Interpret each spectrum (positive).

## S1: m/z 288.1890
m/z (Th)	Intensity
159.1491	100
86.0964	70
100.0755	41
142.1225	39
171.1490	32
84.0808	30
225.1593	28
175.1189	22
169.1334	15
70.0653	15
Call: Fragments with one fitting formula: 159.1491 C8H19N2O+, 86.0964 C5H12N+, 84.0808 C5H10N+, 70.0653 C4H8N+. Possible markers: 86.0964 (leucine or isoleucine immonium), 84.0808 (lysine or pipecolate immonium), 70.0653 (proline immonium). It comes off at 26 s.

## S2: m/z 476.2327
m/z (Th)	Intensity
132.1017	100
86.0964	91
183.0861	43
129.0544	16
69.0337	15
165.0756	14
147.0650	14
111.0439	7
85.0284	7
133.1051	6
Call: Tentative composition C18H38NO13+. A better scan would help confirm this. Confidence 0.72. It comes off at 22 s.
Fragment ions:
  69.0337: C4H5O+
  85.0284: C4H5O2+
  111.0439: C6H7O2+
  129.0544: C6H9O3+
  147.0650: C6H11O4+
  165.0756: C6H13O5+
  183.0861: C6H15O6+

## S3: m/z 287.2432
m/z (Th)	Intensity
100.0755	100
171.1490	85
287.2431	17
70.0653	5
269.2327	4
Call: [M+H]+ of C14H30N4O2, probably N1,N12-Diacetylspermine, CC(=O)NCCCNCCCCNCCCNC(C)=O. Class: Carboximidic acids and derivatives. Confidence 0.73. It comes off at 20 s.
Structure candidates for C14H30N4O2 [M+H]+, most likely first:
  N1,N12-Diacetylspermine, CC(=O)NCCCNCCCCNCCCNC(C)=O (0.73)
  something else (0.27)
Fragment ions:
  70.0653: C4H8N+
  100.0755: C5H10NO+ from *CCCNC(C)=O
  171.1490: C9H19N2O+ from *CCCCNCCCNC(C)=O
  269.2327: C14H29N4O+
  287.2431: C14H31N4O2+ precursor

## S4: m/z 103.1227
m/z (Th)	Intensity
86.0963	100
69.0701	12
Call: [M+H]+ of C5H14N2, probably Cadaverine, NCCCCCN. Class: Organonitrogen compounds. Confidence 0.74. It comes off at 19 s.
Structure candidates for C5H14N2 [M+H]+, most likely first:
  Cadaverine, NCCCCCN (0.74)
  something else (0.26)
Fragment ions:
  86.0963: C5H12N+

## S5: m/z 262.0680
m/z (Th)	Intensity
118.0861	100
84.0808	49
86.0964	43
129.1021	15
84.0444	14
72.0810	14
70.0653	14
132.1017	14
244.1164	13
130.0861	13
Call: Ion C8H17KNO6+, likely [M+K]+ of C8H17NO6; structure open. This ion alone may not settle the call. Confidence 0.75. It comes off at 19 s.
Fragment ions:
  70.0653: C4H8N+
  72.0810: C4H10N+
  84.0444: C4H6NO+
  84.0808: C5H10N+
  86.0964: C5H12N+
  118.0861: C5H12NO2+
  130.0861: C6H12NO2+
  132.1017: C6H14NO2+

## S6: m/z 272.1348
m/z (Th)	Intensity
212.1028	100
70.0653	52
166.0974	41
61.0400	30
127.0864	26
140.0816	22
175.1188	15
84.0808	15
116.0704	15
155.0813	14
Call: Ion C10H18N5O4+, likely [M+H]+ of C10H17N5O4; structure open. Confidence 0.83. It comes off at 28 s.
Fragment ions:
  70.0653: C4H8N+
  84.0808: C5H10N+
  116.0704: C5H10NO2+
  127.0864: C6H11N2O+
  140.0816: C6H10N3O+
  155.0813: C7H11N2O2+
  166.0974: C8H12N3O+
  175.1188: C6H15N4O2+
  212.1028: C9H14N3O3+

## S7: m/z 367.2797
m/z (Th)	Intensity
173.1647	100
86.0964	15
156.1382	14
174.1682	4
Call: Ranked ion formulas (unconfirmed): C17H39N2O6+ 0.28. Fragments with one fitting formula: 156.1382 C9H18NO+, 86.0964 C5H12N+. Possible markers: 86.0964 (leucine or isoleucine immonium). It comes off at 28 s.

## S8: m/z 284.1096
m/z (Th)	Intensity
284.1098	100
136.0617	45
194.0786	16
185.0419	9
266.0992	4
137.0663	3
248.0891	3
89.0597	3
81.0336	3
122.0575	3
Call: Tentative composition C11H19NNaO6+. This ion alone may not settle the call. It comes off at 30 s.

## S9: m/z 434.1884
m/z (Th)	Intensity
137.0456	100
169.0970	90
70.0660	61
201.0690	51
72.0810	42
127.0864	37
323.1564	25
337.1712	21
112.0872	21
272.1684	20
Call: Fragments with one fitting formula: 137.0456 C5H5N4O+, 72.0810 C4H10N+. It comes off at 24 s.

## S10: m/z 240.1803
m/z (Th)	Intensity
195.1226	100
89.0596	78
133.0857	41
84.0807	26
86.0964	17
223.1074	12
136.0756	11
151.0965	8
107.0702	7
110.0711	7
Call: Tentative composition C10H26NO5+. Confidence 0.82. It comes off at 27 s.
Fragment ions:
  89.0596: C4H9O2+
  107.0702: C4H11O3+
  151.0965: C6H15O4+
  195.1226: C8H19O5+

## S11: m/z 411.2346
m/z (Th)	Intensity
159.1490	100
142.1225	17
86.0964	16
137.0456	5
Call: Ion C17H35N2O9+, likely [M+H]+ of C17H34N2O9; structure open. A better scan would help confirm this. Confidence 0.72. It comes off at 23 s.
Fragment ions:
  86.0964: C5H12N+
  142.1225: C8H16NO+
  159.1490: C8H19N2O+

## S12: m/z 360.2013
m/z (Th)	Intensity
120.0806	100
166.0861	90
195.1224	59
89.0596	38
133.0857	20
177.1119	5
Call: Ranked ion formulas (unconfirmed): C17H30NO7+ 0.87. If C17H30NO7+: main product ions: 195.1224 C8H19O5+, 177.1119 C8H17O4+, 166.0861 C9H12NO2+, 89.0596 C4H9O2+. It comes off at 28 s.

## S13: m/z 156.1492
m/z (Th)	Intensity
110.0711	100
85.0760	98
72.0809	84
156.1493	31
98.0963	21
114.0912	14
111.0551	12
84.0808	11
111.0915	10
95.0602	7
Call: Tentative composition C8H18N3+. Confidence 0.70. It comes off at 21 s.
Fragment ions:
  72.0809: C4H10N+
  84.0808: C5H10N+
  85.0760: C4H9N2+
  98.0963: C6H12N+
  111.0915: C6H11N2+
  156.1493: C8H18N3+ precursor

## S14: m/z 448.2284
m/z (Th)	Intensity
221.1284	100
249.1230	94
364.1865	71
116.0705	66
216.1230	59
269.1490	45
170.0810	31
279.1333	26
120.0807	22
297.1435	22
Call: Ion C19H34N3O9+, likely [M+H]+ of C19H33N3O9; structure open. Confidence 0.88. It comes off at 28 s.
Structure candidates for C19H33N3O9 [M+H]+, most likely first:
  CC(NC(=O)C(NCC(=O)C(O)C(O)C(O)CO)C(C)C)C(=O)N1CCCC1C(=O)O (in silico) (0.18)
  something else (0.82)
Fragment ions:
  116.0705: C5H10NO2+
  120.0807: C8H10N+
  170.0810: C8H12NO3+
  216.1230: C10H18NO4+
  221.1284: C12H17N2O2+
  269.1490: C13H21N2O4+
  297.1435: C14H21N2O5+
  364.1865: C18H26N3O5+

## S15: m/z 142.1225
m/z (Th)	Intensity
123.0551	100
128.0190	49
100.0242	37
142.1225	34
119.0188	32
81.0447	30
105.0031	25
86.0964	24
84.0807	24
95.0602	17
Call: Ion formula C8H16NO+; adduct and structure open. A better scan would help confirm this. Much of the strong signal is not assigned to this ion. It comes off at 20 s.

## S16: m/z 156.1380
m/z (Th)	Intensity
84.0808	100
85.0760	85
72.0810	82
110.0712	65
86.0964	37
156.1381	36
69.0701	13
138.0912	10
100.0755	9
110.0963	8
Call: Ion C9H18NO+, likely [M+H]+ of C9H17NO; structure open. Confidence 0.79. It comes off at 28 s.
Fragment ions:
  69.0701: C5H9+
  72.0810: C4H10N+
  84.0808: C5H10N+
  86.0964: C5H12N+
  100.0755: C5H10NO+
  110.0963: C7H12N+
  156.1381: C9H18NO+ precursor

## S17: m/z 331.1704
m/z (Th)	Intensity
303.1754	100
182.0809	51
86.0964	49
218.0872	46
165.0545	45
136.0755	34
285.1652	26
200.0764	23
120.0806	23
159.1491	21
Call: Precursor loses CO to 303.1754, CH2O2 to 285.1652. Fragments with one fitting formula: 159.1491 C8H19N2O+, 120.0806 C8H10N+, 86.0964 C5H12N+. Possible markers: 120.0806 (phenylalanine immonium), 86.0964 (leucine or isoleucine immonium). It comes off at 24 s.

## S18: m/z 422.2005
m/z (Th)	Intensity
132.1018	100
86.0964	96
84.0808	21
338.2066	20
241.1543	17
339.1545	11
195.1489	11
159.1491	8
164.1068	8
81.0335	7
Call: Fragments with one fitting formula: 159.1491 C8H19N2O+, 132.1018 C6H14NO2+, 86.0964 C5H12N+, 84.0808 C5H10N+, 81.0335 C5H5O+. Possible markers: 86.0964 (leucine or isoleucine immonium), 84.0808 (lysine or pipecolate immonium). It comes off at 25 s.

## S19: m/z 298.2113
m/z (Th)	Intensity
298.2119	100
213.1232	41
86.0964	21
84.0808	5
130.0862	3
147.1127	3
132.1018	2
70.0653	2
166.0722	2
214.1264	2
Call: Ranked ion formulas (unconfirmed): C15H28N3O3+ 0.24. Fragments with one fitting formula: 147.1127 C6H15N2O2+, 132.1018 C6H14NO2+, 130.0862 C6H12NO2+, 86.0964 C5H12N+, 84.0808 C5H10N+. Possible markers: 86.0964 (leucine or isoleucine immonium). It comes off at 20 s.

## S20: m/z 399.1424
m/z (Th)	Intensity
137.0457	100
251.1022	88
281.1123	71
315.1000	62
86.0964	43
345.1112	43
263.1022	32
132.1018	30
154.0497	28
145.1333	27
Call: Precursor loses 3 H2O to 345.1112. Fragments with one fitting formula: 154.0497 C7H8NO3+, 132.1018 C6H14NO2+, 86.0964 C5H12N+. Possible markers: 86.0964 (leucine or isoleucine immonium). It comes off at 21 s.

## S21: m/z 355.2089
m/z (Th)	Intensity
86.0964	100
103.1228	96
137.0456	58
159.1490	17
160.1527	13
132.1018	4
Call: Fragments with one fitting formula: 159.1490 C8H19N2O+, 137.0456 C5H5N4O+, 103.1228 C5H15N2+, 86.0964 C5H12N+. Possible markers: 86.0964 (leucine or isoleucine immonium). It comes off at 24 s.

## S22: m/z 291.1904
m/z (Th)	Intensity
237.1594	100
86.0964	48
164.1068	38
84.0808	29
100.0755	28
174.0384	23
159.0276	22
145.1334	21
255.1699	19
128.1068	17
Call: Ion C13H27N2O5+, likely [M+H]+ of C13H26N2O5; structure open. A better scan would help confirm this. Confidence 0.89. It comes off at 26 s.
Fragment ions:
  84.0808: C5H10N+
  86.0964: C5H12N+
  100.0755: C5H10NO+
  128.1068: C7H14NO+
  145.1334: C7H17N2O+
  164.1068: C10H14NO+
  237.1594: C13H21N2O2+
  255.1699: C13H23N2O3+

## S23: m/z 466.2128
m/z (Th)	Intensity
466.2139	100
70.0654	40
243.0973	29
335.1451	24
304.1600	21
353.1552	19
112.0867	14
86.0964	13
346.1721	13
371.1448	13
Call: Ion C17H32N5O10+, likely [M+H]+ of C17H31N5O10; structure open. A better scan would help confirm this. Confidence 0.77. It comes off at 21 s.
Structure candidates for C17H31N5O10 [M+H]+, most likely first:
  N=C(N)NCCCC(NCC(=O)C(O)C(O)C(O)CO)C(=O)NC(CCC(=O)O)C(=O)O (in silico) (0.07)
  NC(N)=NCCCC(NCC1(O)OCC(O)C(O)C1O)C(=O)NC(CCC(=O)O)C(=O)O (in silico) (0.05)
  something else (0.88)
Fragment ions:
  70.0654: C4H8N+
  86.0964: C5H12N+
  112.0867: C5H10N3+
  243.0973: C10H15N2O5+
  304.1600: C11H22N5O5+
  335.1451: C13H23N2O8+
  353.1552: C13H25N2O9+
  371.1448: C16H23N2O8+
  466.2139: C17H32N5O10+ precursor

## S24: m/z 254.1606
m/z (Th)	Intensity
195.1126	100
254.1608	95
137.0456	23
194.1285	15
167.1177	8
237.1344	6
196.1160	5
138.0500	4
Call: [M+H]+ of C11H19N5O2; a weak lead is Verpacamide A, NC(N)=NCCCC1NC(=O)C2CCCN2C1=O or something close to it. Confidence 0.51. It comes off at 25 s.
Structure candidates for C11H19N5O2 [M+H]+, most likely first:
  Verpacamide A, NC(N)=NCCCC1NC(=O)C2CCCN2C1=O (0.51)
  something else (0.49)
Fragment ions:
  137.0456: C5H5N4O+
  167.1177: C9H15N2O+
  194.1285: C10H16N3O+
  195.1126: C10H15N2O2+
  237.1344: C11H17N4O2+
  254.1608: C11H20N5O2+ precursor

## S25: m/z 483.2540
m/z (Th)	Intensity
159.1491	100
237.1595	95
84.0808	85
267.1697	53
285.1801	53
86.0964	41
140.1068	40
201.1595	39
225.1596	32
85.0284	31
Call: Ranked ion formulas (unconfirmed): C21H35N6O7+ 0.13. Precursor loses C12H20O10 to 159.1491. Fragments with one fitting formula: 159.1491 C8H19N2O+, 140.1068 C8H14NO+, 86.0964 C5H12N+, 85.0284 C4H5O2+, 84.0808 C5H10N+. Possible markers: 86.0964 (leucine or isoleucine immonium), 84.0808 (lysine or pipecolate immonium). It comes off at 24 s.

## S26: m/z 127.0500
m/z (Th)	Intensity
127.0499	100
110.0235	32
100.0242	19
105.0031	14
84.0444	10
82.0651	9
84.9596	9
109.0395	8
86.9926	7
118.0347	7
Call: [M+H]+ of C5H6N2O2, probably Thymine, Cc1cnc(O)nc1O. It comes off at 26 s.

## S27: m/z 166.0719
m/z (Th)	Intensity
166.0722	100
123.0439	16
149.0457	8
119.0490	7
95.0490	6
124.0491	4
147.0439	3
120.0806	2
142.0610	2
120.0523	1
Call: Tentative composition C6H8N5O+. It comes off at 22 s.

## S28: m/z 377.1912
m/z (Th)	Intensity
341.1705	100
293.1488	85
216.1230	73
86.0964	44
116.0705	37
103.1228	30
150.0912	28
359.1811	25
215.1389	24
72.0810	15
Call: Ion C16H29N2O8+, likely [M+H]+ of C16H28N2O8; structure open. Class: Carboxylic acids and derivatives. Confidence 0.88. It comes off at 26 s.
Structure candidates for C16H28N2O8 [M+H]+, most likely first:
  CC(C)C(NCC(=O)C(O)C(O)C(O)CO)C(=O)N1CCCC1C(=O)O (in silico) (0.09)
  CC(C)C(NCC1(O)OC(CO)C(O)C1O)C(=O)N1CCCC1C(=O)O (in silico) (0.05)
  something else (0.86)
Fragment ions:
  72.0810: C4H10N+
  86.0964: C5H12N+
  103.1228: C5H15N2+
  116.0705: C5H10NO2+
  150.0912: C9H12NO+
  215.1389: C10H19N2O3+
  216.1230: C10H18NO4+
  293.1488: C15H21N2O4+
  341.1705: C16H25N2O6+
  359.1811: C16H27N2O7+

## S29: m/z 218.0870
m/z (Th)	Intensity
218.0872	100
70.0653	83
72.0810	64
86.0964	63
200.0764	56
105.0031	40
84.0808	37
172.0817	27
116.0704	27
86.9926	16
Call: Precursor loses H2O to 200.0764, CH2O2 to 172.0817. It comes off at 20 s.

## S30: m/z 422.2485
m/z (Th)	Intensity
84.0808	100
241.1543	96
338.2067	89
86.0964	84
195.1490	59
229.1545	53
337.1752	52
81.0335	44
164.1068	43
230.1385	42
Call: Ion C18H36N3O8+, likely [M+H]+ of C18H35N3O8; structure open. Confidence 0.90. It comes off at 29 s.
Fragment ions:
  81.0335: C5H5O+
  84.0808: C5H10N+
  86.0964: C5H12N+
  164.1068: C10H14NO+
  195.1490: C11H19N2O+
  229.1545: C11H21N2O3+
  230.1385: C11H20NO4+
  241.1543: C12H21N2O3+
  337.1752: C17H25N2O5+
  338.2067: C17H28N3O4+

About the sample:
Organism: Homo sapiens
Acquired on: Q Exactive
Study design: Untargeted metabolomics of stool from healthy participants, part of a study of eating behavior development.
This injection: method: C18 RP-UHPLC, Q Exactive, positive mode; clinical group: healthy; extract: ethanol-water (9:1); material: stool
Study: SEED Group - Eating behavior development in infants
Keywords: Metabolomics
